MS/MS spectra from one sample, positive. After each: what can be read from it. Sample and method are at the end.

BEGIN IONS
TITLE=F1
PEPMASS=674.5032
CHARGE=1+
175.133 12 C9H19O3+
117.091 34 C6H13O2+
115.075 3
99.080 3
94.939 3
90.993 2
64.978 2
59.050 100 C3H7O+
57.034 6 C3H5O+
55.945 2
END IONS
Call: Likely PPG (11), CC(O)COC(C)COC(C)COC(C)COC(C)COC(C)COC(C)COC(C)COC(C)COC(C)COC(C)CO (C33H68O12, [M+NH4]+). Class: Organooxygen compounds. Estimated probability 0.82. RT 5.6 min.
Ranked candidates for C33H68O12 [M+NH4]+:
PPG (11), CC(O)COC(C)COC(C)COC(C)COC(C)COC(C)COC(C)COC(C)COC(C)COC(C)COC(C)CO (0.82)
something else (0.18)

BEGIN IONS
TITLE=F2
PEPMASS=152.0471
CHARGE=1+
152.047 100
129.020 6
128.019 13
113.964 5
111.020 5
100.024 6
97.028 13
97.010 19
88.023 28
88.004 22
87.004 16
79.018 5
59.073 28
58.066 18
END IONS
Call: Tentative composition C6H11KNO+. This ion alone may not settle the call. RT 5.8 min.

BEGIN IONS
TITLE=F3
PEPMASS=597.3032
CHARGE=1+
338.277 14
337.273 100 C21H37O3+
263.236 9 C18H31O+
155.010 32 C3H8O5P+
135.117 7 C10H15+
121.101 8 C9H13+
109.101 12 C8H13+
98.984 15 H4O4P+
95.085 25 C7H11+
93.070 9 C7H9+
83.086 8 C6H11+
81.070 26 C6H9+
69.070 9 C5H9+
67.055 18 C5H7+
END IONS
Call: Tentatively the lipid LPI 18:2 (C27H49O12P, [M+H]+). Estimated probability 0.64. RT 5.9 min.

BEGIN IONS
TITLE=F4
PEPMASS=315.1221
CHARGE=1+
279.233 5
268.913 9
250.939 6
232.928 16
194.912 5
149.095 4
149.060 100 C9H9O2+
114.148 3
105.034 17 C7H5O+ benzoyl
95.086 13 C7H11+
84.960 7
81.070 4
67.055 3
END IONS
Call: Likely Diethylene glycol dibenzoate, O=C(OCCOCCOC(=O)c1ccccc1)c1ccccc1 (C18H18O5, [M+H]+). Estimated probability 0.79. RT 5.6 min.
Ranked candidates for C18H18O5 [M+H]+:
Diethylene glycol dibenzoate, O=C(OCCOCCOC(=O)c1ccccc1)c1ccccc1 (0.79)
something else (0.21)

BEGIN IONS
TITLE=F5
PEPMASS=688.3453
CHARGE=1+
385.274 100 C25H37O3+
188.092 21 C8H14NO4+
170.081 29 C8H12NO3+
152.071 55 C8H10NO2+
140.071 45 C7H10NO2+
122.060 31 C7H8NO+
110.060 34 C6H8NO+
97.028 28 C5H5O2+
93.070 27 C7H9+
91.054 27 C7H7+
86.060 87 C4H8NO+
81.070 26 C6H9+
79.054 34 C6H7+
67.055 25 C5H7+
END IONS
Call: Tentatively CCC=CCC=CCC=CCC=CCC=CCC=CCCC(=O)OC(CO)COP(=O)(O)OCCNCC1(O)OCC(O)C(O)C1O or a related isomer (C33H54NO12P, [M+H]+). Estimated probability 0.51. RT 5.9 min.
Ranked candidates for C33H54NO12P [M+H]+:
CCC=CCC=CCC=CCC=CCC=CCC=CCCC(=O)OCC(O)COP(=O)(O)OCCNCC1(O)OCC(O)C(O)C1O (0.30)
CCC=CCC=CCC=CCC=CCC=CCC=CCCC(=O)OC(CO)COP(=O)(O)OCCNCC1(O)OCC(O)C(O)C1O (0.29)
something else (0.41)

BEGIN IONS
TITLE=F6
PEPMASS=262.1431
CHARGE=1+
262.144 47 precursor
246.112 10 C14H16NO3+
245.136 5
244.133 100 C15H18NO2+
220.935 2
216.102 14 C13H14NO2+
201.115 12 C13H15NO+•
90.977 53
END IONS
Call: C15H20NO3+; most likely C15H19NO3 as [M+H]+. No structure assigned. Estimated probability 0.84. RT 5.8 min.
Ranked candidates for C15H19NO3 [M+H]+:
CCN(CC)c1ccc2c(C)c(CO)c(=O)oc2c1 (0.36)
something else (0.64)

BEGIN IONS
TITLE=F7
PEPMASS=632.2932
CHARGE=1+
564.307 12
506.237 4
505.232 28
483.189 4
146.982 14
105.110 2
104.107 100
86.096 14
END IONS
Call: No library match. Formula candidates: C24H53NNaO12P2+ (96% of fragment height). By mass alone: 104.107 C5H14NO+, 86.096 C5H12N+. Commonly read as 104.107 (choline), though other structures fit. RT 5.8 min.

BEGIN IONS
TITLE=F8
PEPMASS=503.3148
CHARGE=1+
485.303 36 C25H45N2O5S+
445.232 17
373.252 100 C19H37N2O3S+
278.211 28 C17H28NO2+
207.174 18 C14H23O+
189.164 28 C14H21+
165.164 20 C12H21+
149.074 14 C5H13N2OS+
146.982 13
115.087 16 C5H11N2O+
109.101 12 C8H13+
104.107 41 C5H14NO+
90.977 10
86.060 20 C4H8NO+
END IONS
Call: Tentative composition C25H47N2O6S+. Estimated probability 0.69. RT 5.9 min.

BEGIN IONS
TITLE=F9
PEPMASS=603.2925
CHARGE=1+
287.237 44 C20H31O+
269.226 41 C20H29+
203.180 19 C15H23+
171.117 20 C13H15+
155.010 100 C3H8O5P+
140.068 31
133.101 27 C10H13+
119.086 26 C9H11+
105.070 22 C8H9+
98.984 52 H4O4P+
93.070 19 C7H9+
91.054 19 C7H7+
81.070 20 C6H9+
67.055 19 C5H7+
END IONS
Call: Tentative composition C29H48O11P+. Estimated probability 0.69. RT 5.9 min.

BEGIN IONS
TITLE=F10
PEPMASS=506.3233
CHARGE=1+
399.865 4
213.762 4
184.073 100 C5H15NO4P+
146.982 5
125.000 5 C2H6O4P+
117.055 3
104.107 71 C5H14NO+
90.977 4
86.096 18 C5H12N+
58.055 3
52.011 3
END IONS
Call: C25H49NO7P+; most likely C25H48NO7P as [M+H]+. No structure assigned. Class: Glycerophospholipids. Estimated probability 0.98. RT 5.8 min.

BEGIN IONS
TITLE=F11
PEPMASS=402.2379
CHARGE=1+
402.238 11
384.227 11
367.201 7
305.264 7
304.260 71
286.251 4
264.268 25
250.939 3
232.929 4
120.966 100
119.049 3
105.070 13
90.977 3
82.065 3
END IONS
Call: The ion is C18H38NNaO5P+. RT 5.6 min.

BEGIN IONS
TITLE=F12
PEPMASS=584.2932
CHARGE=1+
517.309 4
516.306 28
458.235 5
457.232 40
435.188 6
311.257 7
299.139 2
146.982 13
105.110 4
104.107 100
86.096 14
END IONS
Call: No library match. Formula: undetermined. By mass alone: 104.107 C5H14NO+, 86.096 C5H12N+. Commonly read as 104.107 (choline), though other structures fit. RT 5.8 min.

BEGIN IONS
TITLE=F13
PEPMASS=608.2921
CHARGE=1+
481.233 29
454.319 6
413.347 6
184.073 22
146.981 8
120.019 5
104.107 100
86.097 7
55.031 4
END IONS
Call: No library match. Formula: undetermined. By mass alone: 104.107 C5H14NO+, 86.097 C5H12N+. Commonly read as 104.107 (choline), though other structures fit. RT 5.8 min.

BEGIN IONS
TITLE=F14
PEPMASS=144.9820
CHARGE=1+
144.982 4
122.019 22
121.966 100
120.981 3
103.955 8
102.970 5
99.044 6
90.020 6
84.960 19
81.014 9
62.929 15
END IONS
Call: Likely inorganic or metal-containing ion. Estimated probability 0.80. RT 5.6 min.

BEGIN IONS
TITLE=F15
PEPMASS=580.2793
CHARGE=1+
580.280 3 precursor
521.206 12 C25H39KO7P+
104.107 100 C5H14NO+
86.097 17 C5H12N+
END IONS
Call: Tentatively the lipid LPC 20:5 (C28H48NO7P, [M+K]+). Estimated probability 0.60. RT 5.8 min.

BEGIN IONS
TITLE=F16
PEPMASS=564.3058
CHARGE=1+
564.306 11 precursor
506.236 7
505.233 42 C25H39NaO7P+
381.240 23
359.258 7 C23H35O3+
146.982 100 C2H5NaO4P+
119.086 6 C9H11+
95.086 7 C7H11+
93.070 9 C7H9+
91.054 9 C7H7+
86.097 47 C5H12N+
81.070 7 C6H9+
79.054 7 C6H7+
67.055 8 C5H7+
END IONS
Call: Probably LPC 20:5, C28H48NO7P, as [M+Na]+. Estimated probability 0.81. RT 5.7 min.

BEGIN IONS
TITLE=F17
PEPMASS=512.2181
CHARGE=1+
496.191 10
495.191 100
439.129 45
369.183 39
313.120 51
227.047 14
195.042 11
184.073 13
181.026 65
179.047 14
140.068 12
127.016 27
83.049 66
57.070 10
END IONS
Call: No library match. Formula candidates: C25H35N3NaO5S+ (90% of fragment height). Precursor loses NH3 to 495.191. By mass alone: 83.049 C5H7O+. RT 5.7 min.

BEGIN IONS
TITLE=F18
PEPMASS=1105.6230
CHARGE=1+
564.307 14
505.232 21
146.982 10 C2H5NaO4P+
104.107 100 C5H14NO+
86.096 15 C5H12N+
END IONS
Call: Tentative composition C56H96N2NaO14P2+. Class: Glycerophospholipids. Estimated probability 0.89. RT 5.8 min.

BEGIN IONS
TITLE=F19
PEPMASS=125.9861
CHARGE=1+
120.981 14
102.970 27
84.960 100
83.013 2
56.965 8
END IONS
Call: Likely calcium adduct ion: CaC3H4NO2+. Estimated probability 0.65. RT 5.7 min.

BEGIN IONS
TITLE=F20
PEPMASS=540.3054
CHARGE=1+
540.306 8 precursor
482.236 6
481.232 35 C23H39NaO7P+
335.258 3
146.982 21 C2H5NaO4P+
105.110 3
104.107 100 C5H14NO+
86.096 17 C5H12N+
81.070 2
END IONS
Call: C26H48NNaO7P+; most likely C26H48NO7P as [M+Na]+. No structure assigned. Estimated probability 0.99. RT 5.7 min.

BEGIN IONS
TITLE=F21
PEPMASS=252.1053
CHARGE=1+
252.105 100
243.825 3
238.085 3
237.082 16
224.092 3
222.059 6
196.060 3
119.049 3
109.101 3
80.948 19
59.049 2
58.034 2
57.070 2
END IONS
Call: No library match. Formula: undetermined. By mass alone: 109.101 C8H13+, 59.049 C3H7O+. RT 5.9 min.

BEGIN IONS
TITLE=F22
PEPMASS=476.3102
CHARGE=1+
476.310 30 precursor
418.241 7
417.238 82 C19H39NaO6P+
335.258 7 C21H35O3+
324.697 4
194.936 4
175.787 3
146.982 6 C2H5NaO4P+
104.107 100 C5H14NO+
90.977 5
86.096 18 C5H12N+
80.948 4
64.978 6
62.060 4 C2H8NO+
END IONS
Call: Probably LPC O-14:0, C22H48NO6P, as [M+Na]+. Estimated probability 0.82. RT 5.8 min.

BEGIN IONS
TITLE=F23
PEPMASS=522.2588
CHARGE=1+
522.257 10 precursor
479.216 100 C23H37NaO7P+
473.422 5
461.205 21
399.250 7
362.179 5
216.223 5
195.004 16 C3H9NaO6P+
186.079 10
184.074 40
176.993 10 C3H7NaO5P+
120.966 19
104.107 37 C5H14NO+
86.097 5 C5H12N+
END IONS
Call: Tentatively the lipid LPE 20:5 (C25H42NO7P, [M+Na]+). Estimated probability 0.59. RT 5.8 min.

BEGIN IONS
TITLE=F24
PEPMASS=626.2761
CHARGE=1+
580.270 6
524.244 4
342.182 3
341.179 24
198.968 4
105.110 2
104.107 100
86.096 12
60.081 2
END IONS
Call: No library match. Formula: undetermined. By mass alone: 104.107 C5H14NO+, 86.096 C5H12N+. Commonly read as 104.107 (choline), though other structures fit. RT 5.8 min.

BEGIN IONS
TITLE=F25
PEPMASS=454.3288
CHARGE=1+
454.329 16 precursor
184.073 14 C5H15NO4P+
140.068 3
125.000 6 C2H6O4P+
105.110 3
104.107 100 C5H14NO+
86.096 10 C5H12N+
60.081 3
END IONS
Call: Probably LPC O-14:0, C22H48NO6P, as [M+H]+. Estimated probability 0.81. RT 5.8 min.

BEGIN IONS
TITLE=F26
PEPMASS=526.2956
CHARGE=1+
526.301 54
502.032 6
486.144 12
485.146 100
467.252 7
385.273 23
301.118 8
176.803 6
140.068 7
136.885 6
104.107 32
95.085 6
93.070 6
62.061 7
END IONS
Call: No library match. Formula: undetermined. By mass alone: 104.107 C5H14NO+, 95.085 C7H11+, 93.070 C7H9+, 62.061 C2H8NO+. Commonly read as 104.107 (choline), though other structures fit. RT 5.9 min.

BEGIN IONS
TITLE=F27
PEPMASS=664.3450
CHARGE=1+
485.201 21
361.274 100 C23H37O3+
188.092 24 C8H14NO4+
170.081 30 C8H12NO3+
152.071 40 C8H10NO2+
140.071 34 C7H10NO2+
122.060 25 C7H8NO+
119.086 23 C9H11+
110.060 24 C6H8NO+
97.028 22 C5H5O2+
91.054 18 C7H7+
86.060 66 C4H8NO+
79.055 18 C6H7+
67.055 18 C5H7+
END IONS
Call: C31H55NO12P+; most likely C31H54NO12P as [M+H]+. No structure assigned. Estimated probability 0.77. RT 5.9 min.
Ranked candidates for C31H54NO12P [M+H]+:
CCCCCC=CCC=CCC=CCC=CCCCC(=O)OC(CO)COP(=O)(O)OCCNCC1(O)OCC(O)C(O)C1O (in silico) (0.08)
CCCCCC=CCC=CCC=CCC=CCCCC(=O)OCC(O)COP(=O)(O)OCCNCC1(O)OCC(O)C(O)C1O (in silico) (0.03)
something else (0.89)

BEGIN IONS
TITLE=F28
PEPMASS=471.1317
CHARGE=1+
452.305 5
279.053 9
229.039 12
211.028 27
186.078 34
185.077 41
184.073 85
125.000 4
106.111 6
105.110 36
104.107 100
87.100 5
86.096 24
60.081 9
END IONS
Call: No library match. Formula: undetermined. By mass alone: 104.107 C5H14NO+, 86.096 C5H12N+, 60.081 C3H10N+. Commonly read as 104.107 (choline), though other structures fit. RT 5.7 min.

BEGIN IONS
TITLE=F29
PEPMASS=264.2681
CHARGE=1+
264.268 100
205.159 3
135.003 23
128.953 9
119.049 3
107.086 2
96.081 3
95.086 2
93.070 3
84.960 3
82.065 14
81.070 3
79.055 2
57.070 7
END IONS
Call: The ion is C18H34N+. A better scan would help confirm this. RT 5.6 min.
